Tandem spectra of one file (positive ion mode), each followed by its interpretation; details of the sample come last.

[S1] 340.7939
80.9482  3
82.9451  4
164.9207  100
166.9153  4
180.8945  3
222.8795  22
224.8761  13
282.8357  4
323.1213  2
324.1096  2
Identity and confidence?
Likely inorganic or metal-containing ion. Retention 45 s.

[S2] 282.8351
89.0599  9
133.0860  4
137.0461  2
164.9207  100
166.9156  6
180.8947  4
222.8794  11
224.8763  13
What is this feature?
Likely inorganic or metal-containing ion. Retention 45 s.

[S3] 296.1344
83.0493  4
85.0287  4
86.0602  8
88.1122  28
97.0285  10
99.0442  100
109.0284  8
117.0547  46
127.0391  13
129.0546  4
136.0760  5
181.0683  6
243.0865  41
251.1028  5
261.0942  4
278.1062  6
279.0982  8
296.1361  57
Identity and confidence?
Low-mass fragments fit 117.0547 C5H9O3+, 99.0442 C5H7O2+, 88.1122 C5H14N+, 86.0602 C4H8NO+. Retention 66 s.

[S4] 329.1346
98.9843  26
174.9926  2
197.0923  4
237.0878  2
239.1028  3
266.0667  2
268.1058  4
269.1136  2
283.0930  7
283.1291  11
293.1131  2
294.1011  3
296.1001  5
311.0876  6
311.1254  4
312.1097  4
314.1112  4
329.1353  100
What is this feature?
Best ion formula, uncertain: C14H21N2O7+. Another ion of the same compound would help confirm this. Retention 56 s.

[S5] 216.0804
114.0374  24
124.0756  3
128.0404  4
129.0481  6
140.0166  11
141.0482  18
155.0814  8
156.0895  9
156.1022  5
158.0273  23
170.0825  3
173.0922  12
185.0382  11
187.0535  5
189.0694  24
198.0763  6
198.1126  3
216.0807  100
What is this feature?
Best ion formula, uncertain: C8H14N3O2S+. The call may need more than this one scan. Retention 56 s.
Structure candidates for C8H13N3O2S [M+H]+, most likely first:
Ovothiol B, CNC(Cc1c(S)ncn1C)C(=O)O (41%)
not listed (59%)
Peak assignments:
m/z 216.0807 C8H14N3O2S+ (precursor)
m/z 189.0694 C7H13N2O2S+ (loss of HCN)
m/z 187.0535 C7H11N2O2S+ (loss of CH3N)
m/z 185.0382 C7H9N2O2S+ (loss of CH5N)
m/z 158.0273 C6H8NO2S+ (loss of C2H6N2)
m/z 156.1022 C8H14NO2+ (loss of N2S)
m/z 155.0814 C7H11N2O2+ (loss of CH3NS)
m/z 141.0482 C6H9N2S+ (loss of C2H5NO2)
m/z 140.0166 C6H6NOS+ (loss of C2H8N2O)
m/z 129.0481 C5H9N2S+ (loss of C3H5NO2)
m/z 124.0756 C7H10NO+ (loss of CH4N2OS)
m/z 114.0374 C5H8NS+

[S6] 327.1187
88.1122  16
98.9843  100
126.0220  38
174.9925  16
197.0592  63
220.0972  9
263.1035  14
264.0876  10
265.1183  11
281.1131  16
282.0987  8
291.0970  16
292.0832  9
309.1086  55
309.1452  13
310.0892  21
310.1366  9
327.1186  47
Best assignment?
Ion C14H19N2O7+, likely [M+H]+ of C14H18N2O7; structure open. Retention 66 s.
Peak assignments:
m/z 327.1186 C14H19N2O7+ (precursor)
m/z 309.1086 C14H17N2O6+ (loss of H2O)
m/z 291.0970 C14H15N2O5+ (loss of 2 H2O)
m/z 281.1131 C13H17N2O5+ (loss of CH2O2)
m/z 265.1183 C13H17N2O4+ (loss of CH2O3)
m/z 264.0876 C13H14NO5+ (loss of CH5NO2)
m/z 263.1035 C13H15N2O4+ (loss of CH2O2 + H2O)
m/z 220.0972 C12H14NO3+
m/z 197.0592 C13H9O2+
m/z 88.1122 C5H14N+

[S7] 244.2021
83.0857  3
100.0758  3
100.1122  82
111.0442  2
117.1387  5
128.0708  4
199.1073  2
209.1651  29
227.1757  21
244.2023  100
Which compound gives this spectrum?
Tentatively N'-(6-aminohexyl)hexanediamide, NCCCCCCNC(=O)CCCCC(N)=O (C12H25N3O2, [M+H]+). Retention 61 s.
Structure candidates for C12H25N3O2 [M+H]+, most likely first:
N'-(6-aminohexyl)hexanediamide, NCCCCCCNC(=O)CCCCC(N)=O (52%)
not listed (48%)
Peak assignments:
m/z 244.2023 C12H26N3O2+ (precursor)
m/z 227.1757 C12H23N2O2+ (loss of NH3)
m/z 209.1651 C12H21N2O+ (loss of H2O + NH3)
m/z 128.0708 C6H10NO2+
m/z 117.1387 C6H17N2+
m/z 100.1122 C6H14N+

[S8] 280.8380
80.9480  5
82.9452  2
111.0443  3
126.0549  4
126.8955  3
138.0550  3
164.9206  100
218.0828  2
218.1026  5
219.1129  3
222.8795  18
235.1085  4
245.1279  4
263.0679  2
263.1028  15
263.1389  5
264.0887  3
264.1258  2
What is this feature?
Likely inorganic or metal-containing ion. A better scan would help confirm this. Retention 46 s.

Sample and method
Source given for the study: Ocean Environmental Samples
Acquired on: Q Exactive
Study design: Environmental ocean samples collected (EcoHAB, MBARI) were profiled by untargeted LC-MS on a Q Exactive. Domoic acid and related toxin standards, blanks and QC runs were included. No experimental comparison is designed.
Method: Q Exactive
Dataset: 220420 EcoHABMBARI0421 EnvMetabOrbi
